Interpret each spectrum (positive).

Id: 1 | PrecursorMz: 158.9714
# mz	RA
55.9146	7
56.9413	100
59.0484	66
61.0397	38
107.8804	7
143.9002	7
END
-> Likely inorganic or metal-containing ion. This scan alone may not settle the call. Confidence 0.78. Observed at 26.6 min. Energy setting: 20.

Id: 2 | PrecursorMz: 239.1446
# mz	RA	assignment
41.0378	26	C3H5+
45.0331	100	C2H5O+
141.0972	5
152.1993	5
222.0520	5
END
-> Likely formula C10H22O6 ([M+H]+, ion C10H23O6+). Class: Organooxygen compounds. This scan alone may not settle the call. Confidence 0.88. Observed at 26.6 min. Energy setting: 20.
Ranked candidates for C10H22O6 [M+H]+: pentaethylene glycol, OCCOCCOCCOCCOCCO: 0.26 | not listed: 0.74

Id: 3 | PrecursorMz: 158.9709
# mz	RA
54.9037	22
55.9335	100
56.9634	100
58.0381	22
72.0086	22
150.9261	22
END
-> Likely inorganic or metal-containing ion. Confidence 0.65. Observed at 26.6 min. Energy setting: 20.

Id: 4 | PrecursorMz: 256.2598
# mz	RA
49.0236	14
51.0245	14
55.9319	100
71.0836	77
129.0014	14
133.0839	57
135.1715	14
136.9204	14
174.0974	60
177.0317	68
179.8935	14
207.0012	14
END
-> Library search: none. No confident formula. Small ions: 71.0836 C5H11+, 51.0245 C4H3+. Observed at 26.6 min. Energy setting: 20.

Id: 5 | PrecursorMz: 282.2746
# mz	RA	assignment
44.0504	7	C2H6N+
55.0525	100	C4H7+
57.0686	43	C4H9+
67.0526	48	C5H7+
73.9338	7
109.9933	7
162.0473	21
166.9529	15
170.1077	7
174.7866	7
211.1459	30
244.9872	7
248.2481	28
255.0191	7
255.9989	7
258.3000	7
END
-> Ion formula probably C18H36NO+. This scan alone may not settle the call. Confidence 0.88. Observed at 26.6 min. Energy setting: 20.

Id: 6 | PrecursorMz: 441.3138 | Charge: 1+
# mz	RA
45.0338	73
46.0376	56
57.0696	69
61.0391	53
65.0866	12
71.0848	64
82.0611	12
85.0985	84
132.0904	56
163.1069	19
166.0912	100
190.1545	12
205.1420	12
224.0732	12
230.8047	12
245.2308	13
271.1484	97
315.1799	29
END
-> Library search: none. No confident formula. Small ions: 71.0848 C5H11+, 57.0696 C4H9+, 45.0338 C2H5O+. Observed at 26.6 min. Energy setting: 20.

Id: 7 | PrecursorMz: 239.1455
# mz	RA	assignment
45.0330	100	C2H5O+
58.9676	14
60.0403	4
109.9043	4
156.8531	4
198.9903	4
END
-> Likely formula C10H22O6 ([M+H]+, ion C10H23O6+). This scan alone may not settle the call. Confidence 0.90. Observed at 26.6 min. Energy setting: 20.
Ranked candidates for C10H22O6 [M+H]+: pentaethylene glycol, OCCOCCOCCOCCOCCO: 0.26 | not listed: 0.74

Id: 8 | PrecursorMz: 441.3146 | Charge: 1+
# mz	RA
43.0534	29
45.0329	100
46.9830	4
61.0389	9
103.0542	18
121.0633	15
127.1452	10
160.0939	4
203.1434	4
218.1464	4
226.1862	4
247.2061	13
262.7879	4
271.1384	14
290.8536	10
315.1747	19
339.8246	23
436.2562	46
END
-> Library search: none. No confident formula. Small ions: 45.0329 C2H5O+, 43.0534 C3H7+. Observed at 26.6 min. Energy setting: 20.

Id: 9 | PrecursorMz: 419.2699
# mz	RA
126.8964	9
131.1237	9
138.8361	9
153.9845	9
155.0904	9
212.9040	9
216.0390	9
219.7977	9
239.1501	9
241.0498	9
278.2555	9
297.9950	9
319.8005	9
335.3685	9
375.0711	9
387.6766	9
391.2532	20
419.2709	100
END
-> Ion formula probably C23H40NaO5+. Another ion of the same compound would help confirm this. Observed at 26.5 min. Energy setting: 20.

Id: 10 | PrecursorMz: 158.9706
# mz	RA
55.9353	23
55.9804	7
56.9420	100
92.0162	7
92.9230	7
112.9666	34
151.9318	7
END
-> Likely inorganic or metal-containing ion. Confidence 0.80. Observed at 26.6 min. Energy setting: 20.

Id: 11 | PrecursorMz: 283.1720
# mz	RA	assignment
44.0126	50
45.0324	79	C2H5O+
45.0370	60
55.0544	40	C4H7+
57.0694	76	C4H9+
73.0268	100	C3H5O2+
89.0582	19
110.9349	9
141.0785	9
146.0880	9
247.2403	50
266.0190	29
276.8050	9
END
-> [M+H]+ of C16H26O2S; best candidate, uncertain: 1-methylsulfonyl-4-nonylbenzene, CCCCCCCCCc1ccc(S(C)(=O)=O)cc1. This scan alone may not settle the call. Confidence 0.64. Observed at 26.6 min. Energy setting: 20.
Ranked candidates for C16H26O2S [M+H]+: 1-methylsulfonyl-4-nonylbenzene, CCCCCCCCCc1ccc(S(C)(=O)=O)cc1: 0.64 | not listed: 0.36

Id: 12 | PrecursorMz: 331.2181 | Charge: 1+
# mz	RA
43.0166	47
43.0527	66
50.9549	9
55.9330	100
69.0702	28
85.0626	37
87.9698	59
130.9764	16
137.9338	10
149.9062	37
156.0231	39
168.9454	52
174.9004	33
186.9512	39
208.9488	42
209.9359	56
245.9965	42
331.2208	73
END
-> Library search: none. No confident formula. Small ions: 69.0702 C5H9+, 43.0527 C3H7+, 43.0166 C2H3O+. Observed at 26.6 min. Energy setting: 20.

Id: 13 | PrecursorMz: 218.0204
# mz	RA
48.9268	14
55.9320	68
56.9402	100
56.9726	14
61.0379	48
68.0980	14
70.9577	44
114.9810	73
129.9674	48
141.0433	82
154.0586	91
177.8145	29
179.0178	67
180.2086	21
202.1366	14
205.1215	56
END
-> Likely inorganic or metal-containing ion. This scan alone may not settle the call. Confidence 0.78. Observed at 26.5 min. Energy setting: 20.

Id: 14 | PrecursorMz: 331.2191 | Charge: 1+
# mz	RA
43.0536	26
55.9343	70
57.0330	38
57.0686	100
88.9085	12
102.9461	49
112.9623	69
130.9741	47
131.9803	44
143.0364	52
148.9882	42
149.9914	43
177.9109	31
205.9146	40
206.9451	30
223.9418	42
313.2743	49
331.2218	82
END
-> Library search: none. No confident formula. Small ions: 57.0686 C4H9+, 57.0330 C3H5O+, 43.0536 C3H7+. Observed at 26.6 min. Energy setting: 20.

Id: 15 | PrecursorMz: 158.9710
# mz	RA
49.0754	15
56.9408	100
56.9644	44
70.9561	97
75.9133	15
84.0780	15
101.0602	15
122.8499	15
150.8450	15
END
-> Likely iron adduct ion: FeC4H7O3+. This scan alone may not settle the call. Confidence 0.90. Observed at 26.6 min. Energy setting: 20.

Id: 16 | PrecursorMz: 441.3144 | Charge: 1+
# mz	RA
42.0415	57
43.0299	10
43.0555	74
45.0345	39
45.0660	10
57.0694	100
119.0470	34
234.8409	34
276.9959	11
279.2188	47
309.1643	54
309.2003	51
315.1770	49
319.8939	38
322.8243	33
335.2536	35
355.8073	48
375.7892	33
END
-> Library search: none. No confident formula. Small ions: 57.0694 C4H9+, 45.0345 C2H5O+, 43.0555 C3H7+. Observed at 26.6 min. Energy setting: 20.

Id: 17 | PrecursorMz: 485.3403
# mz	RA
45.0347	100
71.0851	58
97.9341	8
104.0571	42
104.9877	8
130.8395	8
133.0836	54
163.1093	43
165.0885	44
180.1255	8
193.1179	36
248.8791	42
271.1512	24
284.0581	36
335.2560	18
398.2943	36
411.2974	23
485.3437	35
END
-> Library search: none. No confident formula. Small ions: 71.0851 C5H11+, 45.0347 C2H5O+. Observed at 26.6 min. Energy setting: 20.

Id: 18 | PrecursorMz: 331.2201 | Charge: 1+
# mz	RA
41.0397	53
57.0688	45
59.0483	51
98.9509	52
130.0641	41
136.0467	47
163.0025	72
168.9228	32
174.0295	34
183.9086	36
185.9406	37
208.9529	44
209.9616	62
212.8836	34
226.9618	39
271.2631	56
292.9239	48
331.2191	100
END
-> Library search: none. No confident formula. Small ions: 59.0483 C3H7O+, 57.0688 C4H9+, 41.0397 C3H5+. Observed at 26.6 min. Energy setting: 20.

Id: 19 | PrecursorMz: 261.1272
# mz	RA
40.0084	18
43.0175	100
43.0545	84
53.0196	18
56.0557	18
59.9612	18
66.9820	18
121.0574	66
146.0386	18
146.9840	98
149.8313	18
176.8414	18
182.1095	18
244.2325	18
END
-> Ion formula probably C10H22NaO6+. Another ion of the same compound would help confirm this. Much of the strong signal is not assigned to this ion. Observed at 26.6 min. Energy setting: 20.

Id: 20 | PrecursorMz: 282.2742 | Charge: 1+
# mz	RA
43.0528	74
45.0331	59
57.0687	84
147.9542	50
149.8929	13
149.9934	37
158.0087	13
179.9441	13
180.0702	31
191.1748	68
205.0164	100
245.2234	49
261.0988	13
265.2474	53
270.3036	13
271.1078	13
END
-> Ion formula probably C18H36NO+. This scan alone may not settle the call. Much of the strong signal is not assigned to this ion. Observed at 26.5 min. Energy setting: 20.

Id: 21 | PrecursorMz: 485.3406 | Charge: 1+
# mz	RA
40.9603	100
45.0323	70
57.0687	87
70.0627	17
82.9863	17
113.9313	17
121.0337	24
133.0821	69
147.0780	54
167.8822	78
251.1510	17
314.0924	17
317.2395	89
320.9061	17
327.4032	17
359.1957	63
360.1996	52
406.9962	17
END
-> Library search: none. No confident formula. Small ions: 57.0687 C4H9+, 45.0323 C2H5O+. Observed at 26.6 min. Energy setting: 20.

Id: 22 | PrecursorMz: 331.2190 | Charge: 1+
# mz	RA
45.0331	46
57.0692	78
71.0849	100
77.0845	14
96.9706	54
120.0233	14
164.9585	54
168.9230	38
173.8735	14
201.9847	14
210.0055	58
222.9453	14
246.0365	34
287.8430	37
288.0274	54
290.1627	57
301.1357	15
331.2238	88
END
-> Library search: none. No confident formula. Small ions: 71.0849 C5H11+, 57.0692 C4H9+, 45.0331 C2H5O+. Observed at 26.6 min. Energy setting: 20.

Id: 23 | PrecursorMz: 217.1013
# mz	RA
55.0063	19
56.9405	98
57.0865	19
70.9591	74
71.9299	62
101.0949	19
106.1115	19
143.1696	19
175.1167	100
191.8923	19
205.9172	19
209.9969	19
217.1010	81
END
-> Likely inorganic or metal-containing ion. This scan alone may not settle the call. Confidence 0.78. Observed at 26.6 min. Energy setting: 20.

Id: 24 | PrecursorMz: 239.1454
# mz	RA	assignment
41.9073	5
44.0126	37
45.0333	100	C2H5O+
46.0644	37
65.0207	5
123.0748	5
133.9027	5
144.9977	5
216.0714	5
END
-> Likely formula C10H22O6 ([M+H]+, ion C10H23O6+). This scan alone may not settle the call. Confidence 0.90. Observed at 26.6 min. Energy setting: 20.
Ranked candidates for C10H22O6 [M+H]+: pentaethylene glycol, OCCOCCOCCOCCOCCO: 0.26 | not listed: 0.74

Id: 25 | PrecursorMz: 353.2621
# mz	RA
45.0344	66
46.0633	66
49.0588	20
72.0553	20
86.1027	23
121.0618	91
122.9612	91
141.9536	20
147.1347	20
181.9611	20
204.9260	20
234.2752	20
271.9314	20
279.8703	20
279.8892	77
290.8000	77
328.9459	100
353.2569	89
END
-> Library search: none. No confident formula. Small ions: 46.0633 C2H8N+, 45.0344 C2H5O+. Observed at 26.6 min. Energy setting: 20.

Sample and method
Organism: Homo sapiens
Mass spectrometer: Bruker TIMS tof MS
Run details: material: urine; extract: untreated raw urine; factor: Metabolite peak Area; sample source: Urine; chromatography: Reversed phase; Bruker Intensity Solo 1.8 C18-2 (2.1 × 100 mm 1.8 μm 90 Å)
Project: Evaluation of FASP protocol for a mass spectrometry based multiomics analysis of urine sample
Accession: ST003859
